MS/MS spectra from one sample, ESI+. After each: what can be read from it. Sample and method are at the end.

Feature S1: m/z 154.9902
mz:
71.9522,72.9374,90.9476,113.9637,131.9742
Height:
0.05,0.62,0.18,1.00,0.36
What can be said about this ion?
Likely inorganic or metal-containing ion. Confidence 0.80. tR 3.2 min.

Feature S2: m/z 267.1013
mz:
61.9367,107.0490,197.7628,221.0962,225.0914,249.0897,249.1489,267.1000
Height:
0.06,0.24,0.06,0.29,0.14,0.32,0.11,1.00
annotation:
-,C7H7O+,-,C16H13O+,C15H13O2+,-,-,C17H15O3+ (precursor)
What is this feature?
The ion is C17H15O3+. Confidence 1.00. tR 3.4 min.

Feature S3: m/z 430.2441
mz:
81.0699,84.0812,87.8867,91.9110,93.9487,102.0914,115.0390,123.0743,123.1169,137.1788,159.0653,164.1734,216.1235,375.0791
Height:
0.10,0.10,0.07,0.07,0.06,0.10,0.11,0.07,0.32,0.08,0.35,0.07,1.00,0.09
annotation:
C6H9+,C5H10N+ tetrahydropyridinium (piperidine type),-,-,-,C5H12NO+,C5H7O3+ (*C(=O)CCC(=O)OC),-,C9H15+,-,C7H11O4+ (*CCOC(=O)CCC(=O)OC),-,C10H18NO4+,-
What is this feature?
Likely COC(=O)CCC(=O)OCCN1C(C)(C)CC(OC(=O)CCC(=O)OC)CC1(C)C (C21H35NO8, [M+H]+). Confidence 0.75. tR 3.1 min.
Structure candidates for C21H35NO8 [M+H]+, most likely first: COC(=O)CCC(=O)OCCN1C(C)(C)CC(OC(=O)CCC(=O)OC)CC1(C)C 75%; other 25%

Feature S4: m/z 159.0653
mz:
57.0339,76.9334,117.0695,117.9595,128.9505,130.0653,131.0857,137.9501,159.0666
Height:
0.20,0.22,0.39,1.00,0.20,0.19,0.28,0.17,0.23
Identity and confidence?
Best ion formula, uncertain: C7H11O4+. This scan alone may not settle the call. tR 3.0 min.

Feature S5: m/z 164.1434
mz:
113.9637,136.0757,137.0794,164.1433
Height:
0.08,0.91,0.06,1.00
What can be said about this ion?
The ion is C11H18N+. tR 3.3 min.

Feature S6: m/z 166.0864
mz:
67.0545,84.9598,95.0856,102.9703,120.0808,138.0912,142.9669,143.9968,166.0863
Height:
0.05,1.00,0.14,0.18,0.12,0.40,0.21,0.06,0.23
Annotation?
The ion is C9H12NO2+. Some main peaks are unassigned, so the spectrum may be mixed. tR 3.3 min.

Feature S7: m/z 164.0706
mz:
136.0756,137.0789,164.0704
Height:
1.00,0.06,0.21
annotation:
C8H10NO+,-,C9H10NO2+ (precursor)
Which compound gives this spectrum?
The ion is C9H10NO2+. This scan alone may not settle the call. Confidence 0.96. tR 3.5 min.
Structure candidates for C9H11NO3 [M+H-H2O]+, most likely first: Tyrosine, NC(Cc1ccc(O)cc1)C(=O)O 13%; 2-(2-imino-6-oxocyclohexylidene)propanoic acid, CC(C(=O)O)=C1C(=N)CCCC1=O 5%; CC(=O)c1c(CO)cnc(C)c1O 4%; 3-Hydroxyphenylalanine, NC(Cc1cccc(O)c1)C(=O)O 3%; other 75%

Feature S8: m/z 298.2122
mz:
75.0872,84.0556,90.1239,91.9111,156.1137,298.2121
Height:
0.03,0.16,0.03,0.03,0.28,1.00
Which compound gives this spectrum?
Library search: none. Tentative formulas, best first: C15H28N3O3+, score 0.33. Small ions: 84.0556 C3H6N3+. tR 3.2 min.

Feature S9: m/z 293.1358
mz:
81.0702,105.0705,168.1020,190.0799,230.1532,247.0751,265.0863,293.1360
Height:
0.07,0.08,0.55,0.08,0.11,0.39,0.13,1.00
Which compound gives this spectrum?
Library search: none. No formula scored well. Small ions: 105.0705 C8H9+, 81.0702 C6H9+. tR 3.2 min.

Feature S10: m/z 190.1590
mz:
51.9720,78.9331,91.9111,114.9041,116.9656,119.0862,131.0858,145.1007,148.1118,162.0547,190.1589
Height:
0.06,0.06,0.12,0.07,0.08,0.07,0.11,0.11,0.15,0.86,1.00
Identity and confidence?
Best ion formula, uncertain: C13H20N+. This scan alone may not settle the call. tR 3.0 min.

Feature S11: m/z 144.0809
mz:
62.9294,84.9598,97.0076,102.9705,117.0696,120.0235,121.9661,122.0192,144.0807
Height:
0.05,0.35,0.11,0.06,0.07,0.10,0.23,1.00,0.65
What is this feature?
Best ion formula, uncertain: C10H10N+. This ion alone may not settle the call. Some main peaks are unassigned, so the spectrum may be mixed. tR 3.2 min.

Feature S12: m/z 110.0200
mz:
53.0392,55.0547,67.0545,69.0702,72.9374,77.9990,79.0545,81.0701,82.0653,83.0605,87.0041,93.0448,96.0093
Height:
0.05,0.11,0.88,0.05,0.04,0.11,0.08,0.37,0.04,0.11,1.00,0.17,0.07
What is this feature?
Reads as magnesium adduct ion (MgC2H4N3O+). This scan alone may not settle the call. Confidence 0.90. tR 3.4 min.

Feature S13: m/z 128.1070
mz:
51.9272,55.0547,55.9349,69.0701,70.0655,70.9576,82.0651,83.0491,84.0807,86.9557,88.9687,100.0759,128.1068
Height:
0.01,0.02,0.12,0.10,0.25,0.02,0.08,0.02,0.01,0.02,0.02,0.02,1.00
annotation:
-,C4H7+,-,C5H9+,C4H8N+,-,C5H8N+,C5H7O+,C5H10N+,-,-,C5H10NO+,C7H14NO+ (precursor)
What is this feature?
Best ion formula, uncertain: C7H14NO+. Confidence 0.78. tR 3.0 min.

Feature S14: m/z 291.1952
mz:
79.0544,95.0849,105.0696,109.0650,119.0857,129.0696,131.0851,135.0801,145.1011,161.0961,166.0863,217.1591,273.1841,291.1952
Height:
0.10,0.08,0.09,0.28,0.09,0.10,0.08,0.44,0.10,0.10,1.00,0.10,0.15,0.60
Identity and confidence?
The ion is C18H27O3+. tR 3.0 min.

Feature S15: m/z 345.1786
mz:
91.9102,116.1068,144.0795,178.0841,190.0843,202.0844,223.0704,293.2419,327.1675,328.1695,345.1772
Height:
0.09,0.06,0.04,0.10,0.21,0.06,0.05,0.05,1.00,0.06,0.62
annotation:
-,C6H14NO+,-,C8H13NNaO2+,C9H13NNaO2+,C10H13NNaO2+,C10H11N2O4+,-,C17H24N2NaO3+,-,C17H26N2NaO4+ (precursor)
What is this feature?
Best ion formula, uncertain: C17H26N2NaO4+. This ion alone may not settle the call. Confidence 0.63. tR 3.4 min.

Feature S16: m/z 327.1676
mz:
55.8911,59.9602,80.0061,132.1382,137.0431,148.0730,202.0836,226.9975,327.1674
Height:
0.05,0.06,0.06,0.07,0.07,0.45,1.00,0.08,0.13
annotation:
-,-,-,C7H18NO+,-,C7H11NNaO+,C10H13NNaO2+,-,C17H24N2NaO3+ (precursor)
Which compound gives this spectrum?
Best ion formula, uncertain: C17H24N2NaO3+. Confidence 0.71. tR 3.3 min.

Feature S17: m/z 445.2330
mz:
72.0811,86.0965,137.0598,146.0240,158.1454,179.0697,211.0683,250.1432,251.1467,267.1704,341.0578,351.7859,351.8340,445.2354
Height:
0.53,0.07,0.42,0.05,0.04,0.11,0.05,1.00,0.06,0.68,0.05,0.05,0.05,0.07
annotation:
C4H10N+,C5H12N+,C8H9O2+,-,-,C10H11O3+,-,C14H20NO3+,-,C14H23N2O3+,-,-,-,C24H33N2O6+ (precursor)
Best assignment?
Tentatively JBIR-94, COc1cc(CCC(=O)NCCCCNC(=O)CCc2ccc(O)c(OC)c2)ccc1O (C24H32N2O6, [M+H]+). Likely class: Phenols. Confidence 0.69. tR 3.4 min.
Structure candidates for C24H32N2O6 [M+H]+, most likely first: JBIR-94, COc1cc(CCC(=O)NCCCCNC(=O)CCc2ccc(O)c(OC)c2)ccc1O 69%; other 31%

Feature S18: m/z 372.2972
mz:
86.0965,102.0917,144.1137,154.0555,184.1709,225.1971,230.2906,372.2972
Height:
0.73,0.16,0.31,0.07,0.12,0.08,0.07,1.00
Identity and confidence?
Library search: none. No formula scored well. Small ions: 102.0917 C5H12NO+, 86.0965 C5H12N+. Possible markers: 86.0965 (leucine or isoleucine immonium). tR 3.4 min.

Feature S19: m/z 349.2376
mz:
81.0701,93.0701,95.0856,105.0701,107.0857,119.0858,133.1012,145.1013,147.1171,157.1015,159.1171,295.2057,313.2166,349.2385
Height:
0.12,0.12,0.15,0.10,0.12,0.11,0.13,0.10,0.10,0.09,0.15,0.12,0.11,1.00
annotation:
C6H9+,C7H9+,C7H11+,C8H9+,C8H11+,C9H11+,C10H13+,C11H13+,C11H15+,C12H13+,C12H15+,C21H27O+,C21H29O2+,C21H33O4+ (precursor)
What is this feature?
Tentatively Alfadolone, CC12CC(=O)C3C(CCC4CC(O)CCC43C)C1CCC2C(=O)CO (C21H32O4, [M+H]+). Confidence 0.63. tR 3.5 min.
Structure candidates for C21H32O4 [M+H]+, most likely first: Alfadolone, CC12CC(=O)C3C(CCC4CC(O)CCC43C)C1CCC2C(=O)CO 63%; CC(=O)C1(O)CCC2C3CCC4CC(O)CCC4(C)C3C(=O)CC21C 5%; CC12CCC(O)CC1CCC1C2CCC2(C)C1CC1OC12C(=O)CO 4%; other 28%

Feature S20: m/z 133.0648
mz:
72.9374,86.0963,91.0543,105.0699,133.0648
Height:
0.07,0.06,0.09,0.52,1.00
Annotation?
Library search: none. No formula scored well. Neutral losses: CO to 105.0699, C2H2O to 91.0543. Small ions: 105.0699 C8H9+, 91.0543 C7H7+, 86.0963 C5H12N+. Possible markers: 91.0543 (benzyl or tropylium). tR 3.3 min.

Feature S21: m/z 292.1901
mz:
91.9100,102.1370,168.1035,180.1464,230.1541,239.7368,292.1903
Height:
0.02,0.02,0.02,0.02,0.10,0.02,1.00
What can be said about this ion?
Best ion formula, uncertain: C17H26NO3+. tR 3.2 min.

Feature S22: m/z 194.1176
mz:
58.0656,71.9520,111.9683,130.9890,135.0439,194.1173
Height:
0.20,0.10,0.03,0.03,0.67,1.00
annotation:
C3H8N+,-,-,-,C8H7O2+,C11H16NO2+ (precursor)
What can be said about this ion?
Ion C11H16NO2+, likely [M]+ of C11H16NO2; structure open. Confidence 0.80. tR 3.3 min.
Structure candidates for C11H16NO2 [M]+, most likely first: (4-carboxyphenyl)methyl-trimethylazanium, C[N+](C)(C)Cc1ccc(C(=O)O)cc1 48%; (3-carboxyphenyl)methyl-trimethylazanium, C[N+](C)(C)Cc1cccc(C(=O)O)c1 3%; other 49%

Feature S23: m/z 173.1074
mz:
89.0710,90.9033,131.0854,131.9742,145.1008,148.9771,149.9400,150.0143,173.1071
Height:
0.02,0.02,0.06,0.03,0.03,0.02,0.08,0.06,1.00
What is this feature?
Likely inorganic or metal-containing ion. This scan alone may not settle the call. Confidence 0.78. tR 3.0 min.

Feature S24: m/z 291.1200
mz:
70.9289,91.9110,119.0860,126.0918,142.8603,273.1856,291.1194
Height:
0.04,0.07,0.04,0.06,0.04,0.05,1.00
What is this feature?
Best ion formula, uncertain: C14H20NaO5+. This scan alone may not settle the call. tR 3.2 min.

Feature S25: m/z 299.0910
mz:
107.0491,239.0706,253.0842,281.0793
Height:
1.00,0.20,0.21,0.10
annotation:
C7H7O+,C15H11O3+,-,-
Identity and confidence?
Ion C17H15O5+, likely [M+H]+ of C17H14O5; structure open. Confidence 0.86. tR 3.5 min.
Structure candidates for C17H14O5 [M+H]+, most likely first: O=C1C=C(c2ccc(O)cc2O)C(Cc2ccc(O)cc2)O1 49%; O=C(O)C=C1c2ccc(O)cc2OC1Cc1ccc(O)cc1 4%; O=C1OC(Cc2ccc(O)cc2)C(c2ccc(O)cc2)=C1O 3%; other 44%

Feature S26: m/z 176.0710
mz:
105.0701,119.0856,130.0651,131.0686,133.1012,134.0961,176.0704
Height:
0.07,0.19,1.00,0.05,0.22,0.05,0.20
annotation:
C8H9+,-,C9H8N+ indolylmethyl (quinolinium),-,-,-,C10H10NO2+ (precursor)
Which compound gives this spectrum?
Likely Indole-3-acetic acid, O=C(O)Cc1c[nH]c2ccccc12 (C10H9NO2, [M+H]+). Confidence 0.75. tR 3.2 min.
Structure candidates for C10H9NO2 [M+H]+, most likely first: Indole-3-acetic acid, O=C(O)Cc1c[nH]c2ccccc12 75%; other 25%

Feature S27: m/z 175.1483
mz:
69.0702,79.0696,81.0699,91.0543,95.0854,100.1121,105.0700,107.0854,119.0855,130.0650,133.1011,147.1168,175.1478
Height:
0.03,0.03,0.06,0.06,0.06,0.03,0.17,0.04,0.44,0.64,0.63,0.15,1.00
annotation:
C5H9+,-,C6H9+,C7H7+,C7H11+,-,C8H9+,C8H11+,C9H11+,-,C10H13+,C11H15+,C13H19+ (precursor)
What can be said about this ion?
The ion is C13H19+. Confidence 0.98. tR 3.2 min.

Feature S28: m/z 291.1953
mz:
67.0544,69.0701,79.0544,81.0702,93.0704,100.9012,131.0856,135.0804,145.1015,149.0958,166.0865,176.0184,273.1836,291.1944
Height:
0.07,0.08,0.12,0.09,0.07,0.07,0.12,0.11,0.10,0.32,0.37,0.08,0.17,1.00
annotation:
C5H7+,C5H9+,C6H7+,C6H9+,C7H9+,-,C10H11+,C9H11O+,C11H13+,C10H13O+,-,-,C18H25O2+,C18H27O3+ (precursor)
What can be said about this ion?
The ion is C18H27O3+. Confidence 0.99. tR 3.5 min.

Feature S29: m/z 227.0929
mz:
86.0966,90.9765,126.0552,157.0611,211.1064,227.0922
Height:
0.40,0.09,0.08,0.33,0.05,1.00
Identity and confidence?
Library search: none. No formula scored well. Small ions: 86.0966 C5H12N+. Possible markers: 86.0966 (leucine or isoleucine immonium). tR 3.1 min.

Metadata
Species: Rattus
Instrument: Q Exactive
Preparation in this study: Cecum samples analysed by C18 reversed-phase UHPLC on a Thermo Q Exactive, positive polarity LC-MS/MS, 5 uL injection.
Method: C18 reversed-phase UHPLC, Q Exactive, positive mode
Material: cecum
Title: SEED - Rat Cecum
